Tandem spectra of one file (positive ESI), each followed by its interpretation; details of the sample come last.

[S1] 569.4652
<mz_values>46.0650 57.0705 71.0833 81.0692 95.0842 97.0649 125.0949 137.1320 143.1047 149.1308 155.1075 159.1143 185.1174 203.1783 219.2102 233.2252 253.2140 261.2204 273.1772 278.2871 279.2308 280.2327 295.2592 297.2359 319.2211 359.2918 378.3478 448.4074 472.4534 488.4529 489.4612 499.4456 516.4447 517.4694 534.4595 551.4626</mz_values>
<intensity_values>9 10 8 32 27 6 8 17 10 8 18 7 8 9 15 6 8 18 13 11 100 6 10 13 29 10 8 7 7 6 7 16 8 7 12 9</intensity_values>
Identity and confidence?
Small ions: 155.1075 C9H15O2+, 137.1320 C10H17+, 57.0705 C4H9+, 46.0650 C2H8N+. No confident formula. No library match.

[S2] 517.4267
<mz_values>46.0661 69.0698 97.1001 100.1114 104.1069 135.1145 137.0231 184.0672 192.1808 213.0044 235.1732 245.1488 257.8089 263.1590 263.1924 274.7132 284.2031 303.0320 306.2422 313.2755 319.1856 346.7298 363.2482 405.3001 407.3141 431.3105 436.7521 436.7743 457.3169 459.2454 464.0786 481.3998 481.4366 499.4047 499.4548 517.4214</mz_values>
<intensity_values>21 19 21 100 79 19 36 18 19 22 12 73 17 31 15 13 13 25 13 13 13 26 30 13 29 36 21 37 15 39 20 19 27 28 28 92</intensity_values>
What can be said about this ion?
Small ions: 104.1069 C5H14NO+, 100.1114 C6H14N+, 97.1001 C7H13+, 69.0698 C5H9+, 46.0661 C2H8N+. Commonly read as 104.1069 (choline), though other structures fit. No confident formula. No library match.

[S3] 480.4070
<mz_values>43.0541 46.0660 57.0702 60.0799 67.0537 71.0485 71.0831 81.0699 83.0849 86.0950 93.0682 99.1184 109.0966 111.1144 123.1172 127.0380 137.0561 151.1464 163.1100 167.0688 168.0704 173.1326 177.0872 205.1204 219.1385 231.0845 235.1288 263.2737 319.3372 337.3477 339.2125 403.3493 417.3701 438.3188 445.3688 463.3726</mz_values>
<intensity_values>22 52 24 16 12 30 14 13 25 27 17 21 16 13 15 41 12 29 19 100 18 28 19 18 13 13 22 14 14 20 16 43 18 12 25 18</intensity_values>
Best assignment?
Losses from the precursor: H2O + NH3 to 445.3688. Small ions: 173.1326 C13H17+, 123.1172 C9H15+, 83.0849 C6H11+, 81.0699 C6H9+, 67.0537 C5H7+, 60.0799 C3H10N+, 57.0702 C4H9+, 46.0660 C2H8N+, 43.0541 C3H7+. No confident formula. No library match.

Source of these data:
Source: Homo sapiens
MS platform: 6545 Q-TOF LC/MS
Study: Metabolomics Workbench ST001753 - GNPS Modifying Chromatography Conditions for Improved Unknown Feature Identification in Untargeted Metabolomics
